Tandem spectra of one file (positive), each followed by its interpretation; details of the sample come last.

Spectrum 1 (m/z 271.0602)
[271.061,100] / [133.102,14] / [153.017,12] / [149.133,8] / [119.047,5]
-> Tentative composition C15H11O5+. tR 4.9 min.

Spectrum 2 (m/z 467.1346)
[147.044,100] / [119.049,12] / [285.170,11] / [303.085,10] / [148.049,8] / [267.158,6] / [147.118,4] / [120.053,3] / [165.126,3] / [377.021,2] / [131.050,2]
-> Tentative composition C25H23O9+. Estimated probability 0.87. tR 4.5 min.
Assigned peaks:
m/z 147.044 C9H7O2+
m/z 119.049 C8H7O+

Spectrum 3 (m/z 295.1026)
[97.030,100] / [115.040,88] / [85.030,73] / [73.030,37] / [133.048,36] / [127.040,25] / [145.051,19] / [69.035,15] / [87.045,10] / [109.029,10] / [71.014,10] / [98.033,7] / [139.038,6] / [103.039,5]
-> Neutral losses: C6H12O6 to 115.040. By mass alone: 145.051 C7H5N4+, 127.040 C6H7O3+, 115.040 C5H7O3+, 103.039 C4H7O3+, 87.045 C4H7O2+. No formula scored well. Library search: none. tR 4.7 min.

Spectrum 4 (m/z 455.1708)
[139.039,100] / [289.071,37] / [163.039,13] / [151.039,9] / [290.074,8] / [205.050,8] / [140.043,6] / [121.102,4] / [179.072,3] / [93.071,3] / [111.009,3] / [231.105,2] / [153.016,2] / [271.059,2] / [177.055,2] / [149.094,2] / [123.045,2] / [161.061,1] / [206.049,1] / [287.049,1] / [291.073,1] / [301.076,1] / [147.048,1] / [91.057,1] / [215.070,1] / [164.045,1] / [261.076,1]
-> Tentative composition C25H27O8+. Estimated probability 0.76. tR 4.4 min.
Assigned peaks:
m/z 289.071 C15H13O6+
m/z 205.050 C11H9O4+
m/z 163.039 C9H7O3+
m/z 151.039 C8H7O3+
m/z 139.039 C7H7O3+

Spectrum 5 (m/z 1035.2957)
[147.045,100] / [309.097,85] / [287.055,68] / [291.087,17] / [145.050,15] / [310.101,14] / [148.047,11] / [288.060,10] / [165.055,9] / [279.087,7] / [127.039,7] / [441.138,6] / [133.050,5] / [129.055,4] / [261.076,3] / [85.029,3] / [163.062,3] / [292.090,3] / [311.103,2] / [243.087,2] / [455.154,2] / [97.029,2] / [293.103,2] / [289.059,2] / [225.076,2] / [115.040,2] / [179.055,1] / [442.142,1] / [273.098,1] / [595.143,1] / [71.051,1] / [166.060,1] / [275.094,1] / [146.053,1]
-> Tentatively CC1OC(OCC2OC(Oc3c(-c4ccc(O)cc4)oc4cc(O)cc(O)c4c3=O)C(OC(=O)C=Cc3ccc(O)cc3)C(OC3OCC(O)C(O)C3O)C2O)C(O)C(OC2OC(CO)C(O)C(O)C2O)C1O or a related isomer (C47H54O26, [M+H]+). Class: Flavonoids. Estimated probability 0.53. tR 4.5 min.
Assigned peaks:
m/z 309.097 C15H17O7+
m/z 291.087 C15H15O6+
m/z 287.055 C15H11O6+
m/z 279.087 C14H15O6+
m/z 165.055 C9H9O3+
m/z 147.045 C9H7O2+
m/z 145.050 C6H9O4+
m/z 133.050 C5H9O4+
m/z 127.039 C6H7O3+
Chance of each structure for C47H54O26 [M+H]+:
0.40 CC1OC(OCC2OC(Oc3c(-c4ccc(O)cc4)oc4cc(O)cc(O)c4c3=O)C(OC(=O)C=Cc3ccc(O)cc3)C(OC3OCC(O)C(O)C3O)C2O)C(O)C(OC2OC(CO)C(O)C(O)C2O)C1O
0.04 CC1OC(OCC2OC(Oc3c(-c4ccc(O)cc4)oc4cc(O)cc(O)c4c3=O)C(OC(=O)C=Cc3ccc(O)cc3)C(OC3OC(CO)C(O)C(O)C3O)C2O)C(O)C(OC2OCC(O)C(O)C2O)C1O (in silico)
0.56 something else

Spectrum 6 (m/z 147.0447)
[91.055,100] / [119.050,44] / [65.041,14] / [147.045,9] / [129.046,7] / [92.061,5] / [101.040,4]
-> Tentative composition C9H7O2+. The call may need more than this one scan. Estimated probability 0.63. tR 5.1 min.
Assigned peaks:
m/z 147.045 precursor
m/z 119.050 C8H7O+
m/z 91.055 C7H7+

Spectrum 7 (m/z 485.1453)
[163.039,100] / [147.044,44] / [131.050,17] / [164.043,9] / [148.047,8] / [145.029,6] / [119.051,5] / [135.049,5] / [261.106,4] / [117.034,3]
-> Tentatively O=C(C=Cc1ccccc1)OC1CC(O)(C(=O)O)CC(OC(=O)C=Cc2ccc(O)c(O)c2)C1O or a related isomer (C25H24O10, [M+H]+). Class: Organooxygen compounds. Estimated probability 0.52. tR 5.1 min.
Assigned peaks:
m/z 163.039 C9H7O3+
m/z 147.044 C9H7O2+
m/z 145.029 C9H5O2+
m/z 131.050 C9H7O+
Chance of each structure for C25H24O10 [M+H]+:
0.36 O=C(C=Cc1ccccc1)OC1CC(O)(C(=O)O)CC(OC(=O)C=Cc2ccc(O)c(O)c2)C1O
0.06 O=C(C=Cc1ccc(O)c(O)c1)OC1CC(O)(C(=O)O)CC(O)C1OC(=O)C=Cc1ccccc1 (in silico)
0.06 O=C(C=Cc1ccccc1)OC1CC(O)(C(=O)O)CC(O)C1OC(=O)C=Cc1ccc(O)c(O)c1 (in silico)
0.52 something else

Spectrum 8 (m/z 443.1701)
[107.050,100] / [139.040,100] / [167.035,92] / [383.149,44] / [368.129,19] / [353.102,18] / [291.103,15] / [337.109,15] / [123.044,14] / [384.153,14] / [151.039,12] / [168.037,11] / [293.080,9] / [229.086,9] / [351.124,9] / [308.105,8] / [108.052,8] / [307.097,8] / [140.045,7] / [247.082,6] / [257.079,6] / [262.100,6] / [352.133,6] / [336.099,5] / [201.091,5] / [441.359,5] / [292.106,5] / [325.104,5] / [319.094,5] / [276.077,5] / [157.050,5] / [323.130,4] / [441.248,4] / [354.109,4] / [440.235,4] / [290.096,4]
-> Neutral losses: C2H4O2 to 383.149. By mass alone: 139.040 C7H7O3+, 123.044 C7H7O2+, 107.050 C7H7O+. No formula scored well. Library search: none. tR 4.3 min.

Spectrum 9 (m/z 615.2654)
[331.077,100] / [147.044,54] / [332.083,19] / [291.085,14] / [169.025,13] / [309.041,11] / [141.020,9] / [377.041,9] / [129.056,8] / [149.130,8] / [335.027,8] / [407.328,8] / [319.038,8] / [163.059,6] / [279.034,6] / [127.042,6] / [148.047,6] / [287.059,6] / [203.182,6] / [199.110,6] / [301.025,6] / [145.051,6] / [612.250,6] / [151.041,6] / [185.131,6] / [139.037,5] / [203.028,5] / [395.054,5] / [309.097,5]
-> By mass alone: 169.025 C6H5N2O4+, 145.051 C7H5N4+, 129.056 C6H9O3+. No formula scored well. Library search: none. tR 4.7 min.

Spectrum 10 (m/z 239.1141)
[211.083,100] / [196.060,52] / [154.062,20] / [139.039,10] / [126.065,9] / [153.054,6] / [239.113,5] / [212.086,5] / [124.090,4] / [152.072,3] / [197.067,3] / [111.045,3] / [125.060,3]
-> [M+H]+ of C10H14N4O3; best candidate, uncertain: 8-Ethoxycaffeine, CCOc1nc2c(c(=O)n(C)c(=O)n2C)n1C. Class: Imidazopyrimidines. Estimated probability 0.69. tR 4.3 min.
Assigned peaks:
m/z 239.113 precursor
m/z 211.083 C8H11N4O3+
m/z 196.060 C7H8N4O3+•
m/z 154.062 C6H8N3O2+
m/z 139.039 C7H7O3+
Chance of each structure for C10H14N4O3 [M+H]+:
0.69 8-Ethoxycaffeine, CCOc1nc2c(c(=O)n(C)c(=O)n2C)n1C
0.31 something else

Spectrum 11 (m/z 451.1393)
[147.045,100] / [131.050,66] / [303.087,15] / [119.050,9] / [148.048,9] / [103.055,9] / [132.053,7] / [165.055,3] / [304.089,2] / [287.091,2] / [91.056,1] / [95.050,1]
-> C25H23O8+; most likely C25H22O8 as [M+H]+. No structure assigned. Estimated probability 0.74. tR 5.1 min.
Assigned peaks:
m/z 303.087 C16H15O6+
m/z 147.045 C9H7O2+
m/z 131.050 C9H7O+
m/z 119.050 C8H7O+
m/z 103.055 C8H7+

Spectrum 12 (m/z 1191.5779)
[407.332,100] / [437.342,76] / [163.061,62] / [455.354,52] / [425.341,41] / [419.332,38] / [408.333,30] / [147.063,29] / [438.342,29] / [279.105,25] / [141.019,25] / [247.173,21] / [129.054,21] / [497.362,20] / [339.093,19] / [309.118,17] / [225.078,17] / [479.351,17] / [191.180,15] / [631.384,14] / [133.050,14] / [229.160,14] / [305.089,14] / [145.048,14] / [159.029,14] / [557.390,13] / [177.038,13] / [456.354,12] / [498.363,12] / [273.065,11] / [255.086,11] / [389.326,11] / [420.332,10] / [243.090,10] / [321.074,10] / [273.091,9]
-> By mass alone: 141.019 C6H5O4+. No formula scored well. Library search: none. tR 4.7 min.

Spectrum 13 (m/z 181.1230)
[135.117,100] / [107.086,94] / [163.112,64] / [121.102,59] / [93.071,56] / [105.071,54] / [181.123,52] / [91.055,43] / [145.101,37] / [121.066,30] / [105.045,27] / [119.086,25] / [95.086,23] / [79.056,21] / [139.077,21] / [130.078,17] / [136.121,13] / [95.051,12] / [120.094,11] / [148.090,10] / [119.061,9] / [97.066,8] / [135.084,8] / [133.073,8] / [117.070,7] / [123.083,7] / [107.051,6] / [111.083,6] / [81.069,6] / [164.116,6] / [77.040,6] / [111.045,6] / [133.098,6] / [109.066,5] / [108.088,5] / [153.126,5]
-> [M+H]+ of C11H16O2, probably Dihydroactinidiolide, CC1(C)CCCC2(C)OC(=O)C=C12. Class: Benzofurans. Estimated probability 0.80. tR 5.2 min.
Assigned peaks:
m/z 181.123 precursor
m/z 163.112 C11H15O+
m/z 148.090 C10H12O+•
m/z 145.101 C11H13+
m/z 135.117 C10H15+
m/z 130.078 C10H10+•
m/z 121.102 C9H13+
m/z 121.066 C8H9O+
m/z 120.094 C9H12+•
m/z 119.086 C9H11+
m/z 117.070 C9H9+
m/z 111.045 C6H7O2+
m/z 109.066 C7H9O+
m/z 107.086 C8H11+
m/z 105.071 C8H9+
m/z 95.086 C7H11+
m/z 93.071 C7H9+
m/z 91.055 C7H7+
m/z 81.069 C6H9+
Chance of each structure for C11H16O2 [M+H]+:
0.80 Dihydroactinidiolide, CC1(C)CCCC2(C)OC(=O)C=C12
0.20 something else

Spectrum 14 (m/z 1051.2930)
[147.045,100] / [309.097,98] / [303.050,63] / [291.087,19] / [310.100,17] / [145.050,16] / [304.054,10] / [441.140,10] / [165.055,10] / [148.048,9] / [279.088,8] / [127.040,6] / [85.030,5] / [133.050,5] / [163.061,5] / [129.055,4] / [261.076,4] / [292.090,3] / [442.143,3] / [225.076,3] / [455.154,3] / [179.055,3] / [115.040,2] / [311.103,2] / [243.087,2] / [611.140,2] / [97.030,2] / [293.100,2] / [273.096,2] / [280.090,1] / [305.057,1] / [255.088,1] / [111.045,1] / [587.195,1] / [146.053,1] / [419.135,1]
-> C47H55O27+; most likely C47H54O27 as [M+H]+. No structure assigned. Class: Flavonoids. Estimated probability 0.97. tR 4.4 min.
Assigned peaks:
m/z 441.140 C20H25O11+
m/z 309.097 C15H17O7+
m/z 303.050 C15H11O7+
m/z 291.087 C15H15O6+
m/z 279.088 C14H15O6+
m/z 165.055 C9H9O3+
m/z 163.061 C6H11O5+
m/z 147.045 C9H7O2+
m/z 145.050 C6H9O4+
m/z 133.050 C5H9O4+
m/z 129.055 C6H9O3+
m/z 127.040 C6H7O3+
m/z 85.030 C4H5O2+
Chance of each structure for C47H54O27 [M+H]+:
0.11 Camelliquercetiside A, CC1OC(OCC2OC(Oc3c(-c4ccc(O)c(O)c4)oc4cc(O)cc(O)c4c3=O)C(OC(=O)C=Cc3ccc(O)cc3)C(OC3OCC(O)C(O)C3O)C2O)C(O)C(OC2OC(CO)C(O)C(O)C2O)C1O
0.89 something else

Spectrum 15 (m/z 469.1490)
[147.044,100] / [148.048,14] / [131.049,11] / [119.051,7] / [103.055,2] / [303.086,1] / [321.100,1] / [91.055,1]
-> Tentative composition C25H25O9+. Estimated probability 0.84. tR 5.0 min.
Assigned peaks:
m/z 147.044 C9H7O2+
m/z 131.049 C9H7O+

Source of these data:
Source given for the study: food metagenome
Acquired on: maXis
Extract: ethanol
Food type: Tea_oolong
Method: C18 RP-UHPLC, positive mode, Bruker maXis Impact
Material: Orchid Oolong
Setting: food
Dataset: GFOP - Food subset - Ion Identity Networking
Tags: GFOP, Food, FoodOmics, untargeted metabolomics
